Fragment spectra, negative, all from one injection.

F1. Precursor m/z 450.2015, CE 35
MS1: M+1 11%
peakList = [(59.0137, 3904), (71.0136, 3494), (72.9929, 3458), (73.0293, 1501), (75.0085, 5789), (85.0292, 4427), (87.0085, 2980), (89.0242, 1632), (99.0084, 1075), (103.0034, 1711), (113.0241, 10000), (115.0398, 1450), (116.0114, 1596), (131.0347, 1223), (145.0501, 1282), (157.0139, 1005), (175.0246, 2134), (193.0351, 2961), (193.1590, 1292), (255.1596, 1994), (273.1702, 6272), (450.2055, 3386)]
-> Low-mass fragments fit 157.0139 C6H5O5-, 145.0501 C6H9O4-, 131.0347 C5H7O4-, 115.0398 C5H7O3-, 113.0241 C5H5O3-, 103.0034 C3H3O4-, 99.0084 C4H3O3-, 89.0242 C3H5O3-, 87.0085 C3H3O3-, 85.0292 C4H5O2-, 75.0085 C2H3O3-, 73.0293 C3H5O2-, 72.9929 C2HO3-, 71.0136 C3H3O2-, 59.0137 C2H3O2-. RT = 404 s

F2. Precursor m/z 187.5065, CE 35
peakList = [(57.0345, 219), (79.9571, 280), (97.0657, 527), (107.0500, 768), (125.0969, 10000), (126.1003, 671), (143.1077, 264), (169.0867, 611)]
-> Unknown. RT = 407 s

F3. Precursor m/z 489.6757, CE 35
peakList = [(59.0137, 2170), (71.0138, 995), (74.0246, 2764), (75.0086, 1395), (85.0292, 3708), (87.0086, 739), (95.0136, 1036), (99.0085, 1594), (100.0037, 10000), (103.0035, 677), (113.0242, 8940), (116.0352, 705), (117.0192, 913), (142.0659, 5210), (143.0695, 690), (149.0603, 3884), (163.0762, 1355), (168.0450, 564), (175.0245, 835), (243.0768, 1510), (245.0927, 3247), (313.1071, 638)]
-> Low-mass fragments fit 142.0659 C10H8N-, 117.0192 C4H5O4-, 116.0352 C4H6NO3-, 113.0242 C5H5O3-, 103.0035 C3H3O4-, 100.0037 C3H2NO3-, 99.0085 C4H3O3-, 95.0136 C5H3O2-, 87.0086 C3H3O3-, 85.0292 C4H5O2-, 75.0086 C2H3O3-, 74.0246 C2H4NO2-, 71.0138 C3H3O2-, 59.0137 C2H3O2-. RT = 403 s

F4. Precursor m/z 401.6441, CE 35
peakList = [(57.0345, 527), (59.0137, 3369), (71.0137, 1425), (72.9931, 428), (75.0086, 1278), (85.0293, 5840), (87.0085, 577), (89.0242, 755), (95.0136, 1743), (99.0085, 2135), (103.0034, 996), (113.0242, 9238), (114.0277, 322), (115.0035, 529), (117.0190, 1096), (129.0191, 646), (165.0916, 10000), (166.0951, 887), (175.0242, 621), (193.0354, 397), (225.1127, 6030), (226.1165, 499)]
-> Low-mass fragments fit 165.0916 C10H13O2-, 129.0191 C5H5O4-, 117.0190 C4H5O4-, 115.0035 C4H3O4-, 113.0242 C5H5O3-, 103.0034 C3H3O4-, 99.0085 C4H3O3-, 95.0136 C5H3O2-, 89.0242 C3H5O3-, 87.0085 C3H3O3-, 85.0293 C4H5O2-, 75.0086 C2H3O3-, 71.0137 C3H3O2-, 59.0137 C2H3O2-, 57.0345 C3H5O-. RT = 419 s

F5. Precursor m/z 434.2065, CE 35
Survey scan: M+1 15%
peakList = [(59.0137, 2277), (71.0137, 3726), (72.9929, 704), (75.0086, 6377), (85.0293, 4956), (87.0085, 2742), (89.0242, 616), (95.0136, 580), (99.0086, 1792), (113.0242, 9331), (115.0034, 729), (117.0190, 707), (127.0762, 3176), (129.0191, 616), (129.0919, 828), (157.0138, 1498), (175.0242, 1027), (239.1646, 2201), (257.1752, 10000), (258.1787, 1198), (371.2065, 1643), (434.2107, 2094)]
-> Candidate ion formulas, none certain: C16H38NO8P2- 0.32. Low-mass fragments fit 157.0138 C6H5O5-, 129.0919 C7H13O2-, 129.0191 C5H5O4-, 127.0762 C7H11O2-, 117.0190 C4H5O4-, 115.0034 C4H3O4-, 113.0242 C5H5O3-, 99.0086 C4H3O3-, 95.0136 C5H3O2-, 89.0242 C3H5O3-, 87.0085 C3H3O3-, 85.0293 C4H5O2-, 75.0086 C2H3O3-, 72.9929 C2HO3-, 71.0137 C3H3O2-, 59.0137 C2H3O2-. RT = 421 s

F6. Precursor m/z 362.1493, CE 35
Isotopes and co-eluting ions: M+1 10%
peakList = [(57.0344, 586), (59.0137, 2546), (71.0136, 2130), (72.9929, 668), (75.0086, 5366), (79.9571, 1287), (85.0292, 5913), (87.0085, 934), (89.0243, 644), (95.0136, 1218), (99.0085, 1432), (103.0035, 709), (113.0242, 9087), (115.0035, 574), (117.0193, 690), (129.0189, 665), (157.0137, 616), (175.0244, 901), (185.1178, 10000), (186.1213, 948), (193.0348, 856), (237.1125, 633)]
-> Candidate ion formulas, none certain: C12H30NO7P2- 0.90. If C12H30NO7P2-: assigned ions: 185.1178 C10H17O3-, 129.0189 C5H5O4-, 117.0193 C4H5O4-, 115.0035 C4H3O4-, 113.0242 C5H5O3-, 103.0035 C3H3O4-, 99.0085 C4H3O3-, 95.0136 C5H3O2-, 89.0243 C3H5O3-, 87.0085 C3H3O3-, 85.0292 C4H5O2-, 75.0086 C2H3O3-, 72.9929 C2HO3-, 71.0136 C3H3O2-, 59.0137 C2H3O2-, 57.0344 C3H5O-. RT = 400 s

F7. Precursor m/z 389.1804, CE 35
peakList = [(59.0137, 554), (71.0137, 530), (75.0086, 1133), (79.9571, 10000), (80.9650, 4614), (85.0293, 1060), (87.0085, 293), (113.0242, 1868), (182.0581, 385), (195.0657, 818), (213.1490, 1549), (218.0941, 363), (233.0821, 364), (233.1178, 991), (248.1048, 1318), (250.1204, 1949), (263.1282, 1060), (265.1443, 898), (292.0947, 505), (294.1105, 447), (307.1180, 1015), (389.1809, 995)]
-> Best ion formula, uncertain: C18H29O9-. This spectrum alone may not be enough to confirm it. Much of the strong signal is not assigned to this ion. The spectrum may be mixed. RT = 421 s

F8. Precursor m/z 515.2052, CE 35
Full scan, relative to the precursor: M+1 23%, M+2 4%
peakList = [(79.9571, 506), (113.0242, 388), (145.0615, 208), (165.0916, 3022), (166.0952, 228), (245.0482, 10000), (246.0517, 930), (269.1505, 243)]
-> Candidate ion formulas, none certain: C23H35N2O9S- 0.82. Top candidate: [M-H]- of C23H36N2O9S. If C23H35N2O9S-: assigned ions: 245.0482 C10H13O5S-, 165.0916 C10H13O2-. RT = 409 s

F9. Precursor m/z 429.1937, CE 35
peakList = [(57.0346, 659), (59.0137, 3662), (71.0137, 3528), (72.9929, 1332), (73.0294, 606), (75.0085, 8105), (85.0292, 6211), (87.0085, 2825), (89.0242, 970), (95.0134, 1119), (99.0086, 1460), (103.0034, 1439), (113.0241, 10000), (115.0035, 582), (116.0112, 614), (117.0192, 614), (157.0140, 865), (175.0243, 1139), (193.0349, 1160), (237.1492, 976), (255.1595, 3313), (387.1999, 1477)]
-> Candidate ion formulas, none certain: C21H33O7S- 0.78. Top candidate: [M-H]- of C21H34O7S. If C21H33O7S-: fragment formulas: 255.1595 C14H23O4-, 237.1492 C14H21O3-, 193.0349 C6H9O7-, 175.0243 C6H7O6-, 157.0140 C6H5O5-, 117.0192 C4H5O4-, 115.0035 C4H3O4-, 113.0241 C5H5O3-, 103.0034 C3H3O4-, 99.0086 C4H3O3-, 95.0134 C5H3O2-, 89.0242 C3H5O3-, 87.0085 C3H3O3-, 85.0292 C4H5O2-, 75.0085 C2H3O3-, 73.0294 C3H5O2-, 72.9929 C2HO3-, 71.0137 C3H3O2-, 59.0137 C2H3O2-, 57.0346 C3H5O-. The spectrum may be mixed. RT = 422 s

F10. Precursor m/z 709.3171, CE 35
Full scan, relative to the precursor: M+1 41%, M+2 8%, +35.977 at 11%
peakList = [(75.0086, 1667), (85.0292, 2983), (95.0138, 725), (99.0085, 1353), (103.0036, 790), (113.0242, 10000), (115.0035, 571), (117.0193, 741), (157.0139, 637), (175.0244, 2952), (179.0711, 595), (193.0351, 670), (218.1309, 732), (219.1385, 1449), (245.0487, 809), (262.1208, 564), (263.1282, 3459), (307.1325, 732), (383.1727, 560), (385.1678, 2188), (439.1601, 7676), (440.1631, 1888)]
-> Candidate ion formulas, none certain: C34H49N2O14- 0.31. Low-mass fragments fit 157.0139 C6H5O5-, 117.0193 C4H5O4-, 115.0035 C4H3O4-, 113.0242 C5H5O3-, 103.0036 C3H3O4-, 99.0085 C4H3O3-, 95.0138 C5H3O2-, 85.0292 C4H5O2-, 75.0086 C2H3O3-. RT = 412 s

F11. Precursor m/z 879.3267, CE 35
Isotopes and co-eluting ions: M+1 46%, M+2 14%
peakList = [(95.0137, 679, "C5H3O2-"), (99.0087, 914, "C4H3O3-"), (103.0036, 484, "C3H3O4-"), (113.0243, 7383, "C5H5O3-"), (115.0038, 235), (117.0193, 587, "C4H5O4-"), (129.0193, 455, "C5H5O4-"), (157.0141, 334), (175.0243, 2286, "C6H7O6-"), (218.1306, 656), (219.1383, 1299, "C14H19O2-"), (262.1209, 568), (263.1281, 3552, "C15H19O4-"), (264.1318, 597), (377.1595, 529, "C20H25O7-"), (421.1498, 441, "C21H25O9-"), (439.1203, 276), (439.1596, 10000, "C21H27O10-"), (440.1629, 1665)]
-> Best ion formula, uncertain: C42H55O20-. RT = 412 s

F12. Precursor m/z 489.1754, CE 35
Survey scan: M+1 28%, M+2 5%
peakList = [(59.0137, 2321, "C2H3O2-"), (71.0137, 773, "C3H3O2-"), (74.0245, 3240), (75.0085, 1576, "C2H3O3-"), (85.0293, 3455, "C4H5O2-"), (87.0087, 588, "C3H3O3-"), (95.0136, 1020, "C5H3O2-"), (99.0085, 1582, "C4H3O3-"), (100.0038, 10000), (103.0035, 696, "C3H3O4-"), (113.0241, 7783, "C5H5O3-"), (116.0353, 570), (117.0193, 736, "C4H5O4-"), (129.0191, 773, "C5H5O4-"), (142.0659, 6191), (143.0694, 608), (149.0604, 4526, "C9H9O2-"), (163.0760, 1383, "C10H11O2-"), (168.0450, 875), (175.0246, 1201, "C6H7O6-"), (243.0767, 1305), (245.0926, 3804)]
-> Ion C25H29O10-, likely [M-H]- of C25H30O10; structure open. RT = 402 s

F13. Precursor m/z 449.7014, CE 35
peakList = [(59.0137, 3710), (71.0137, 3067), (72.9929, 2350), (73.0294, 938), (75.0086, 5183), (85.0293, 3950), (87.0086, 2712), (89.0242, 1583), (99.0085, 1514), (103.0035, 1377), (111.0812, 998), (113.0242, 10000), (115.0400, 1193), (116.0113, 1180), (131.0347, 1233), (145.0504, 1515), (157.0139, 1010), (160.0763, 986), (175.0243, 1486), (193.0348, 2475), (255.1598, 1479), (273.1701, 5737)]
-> Low-mass fragments fit 157.0139 C6H5O5-, 145.0504 C6H9O4-, 131.0347 C5H7O4-, 115.0400 C5H7O3-, 113.0242 C5H5O3-, 111.0812 C7H11O-, 103.0035 C3H3O4-, 99.0085 C4H3O3-, 89.0242 C3H5O3-, 87.0086 C3H3O3-, 85.0293 C4H5O2-, 75.0086 C2H3O3-, 73.0294 C3H5O2-, 72.9929 C2HO3-, 71.0137 C3H3O2-, 59.0137 C2H3O2-. RT = 403 s

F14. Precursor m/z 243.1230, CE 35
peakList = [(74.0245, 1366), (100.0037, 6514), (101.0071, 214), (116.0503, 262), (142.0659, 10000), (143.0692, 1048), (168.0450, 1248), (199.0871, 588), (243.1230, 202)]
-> Composition C12H19O5-; not identified further. A better scan would help confirm this. Much of the strong signal is not assigned to this ion. The spectrum may be mixed. RT = 401 s

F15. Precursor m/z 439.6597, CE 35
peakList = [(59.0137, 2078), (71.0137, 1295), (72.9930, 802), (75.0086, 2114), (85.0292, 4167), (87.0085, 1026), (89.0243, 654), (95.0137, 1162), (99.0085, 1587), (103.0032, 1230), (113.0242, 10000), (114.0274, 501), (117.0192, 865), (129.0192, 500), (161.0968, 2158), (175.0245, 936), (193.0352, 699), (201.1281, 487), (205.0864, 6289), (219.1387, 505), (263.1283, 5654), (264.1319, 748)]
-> Low-mass fragments fit 117.0192 C4H5O4-, 113.0242 C5H5O3-, 103.0032 C3H3O4-, 99.0085 C4H3O3-, 95.0137 C5H3O2-, 89.0243 C3H5O3-, 87.0085 C3H3O3-, 85.0292 C4H5O2-, 75.0086 C2H3O3-, 72.9930 C2HO3-, 71.0137 C3H3O2-, 59.0137 C2H3O2-. RT = 406 s

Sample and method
Instrument: Thermo Orbitrap Exploris 480
Preparation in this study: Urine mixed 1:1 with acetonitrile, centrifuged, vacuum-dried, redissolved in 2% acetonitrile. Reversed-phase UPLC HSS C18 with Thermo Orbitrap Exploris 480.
Run type: pooled QC
Run details: material: Urine; chromatography: Reversed phase; ACQUITY UPLC HSS C18 (100 x 2.1mm,1.8um)
Dataset: Urine Metabolite Profiling in Indian Male Population at High Altitude using Liquid Chromatography – Mass Spectrometry: A Longitudinal Pilot Study
Repository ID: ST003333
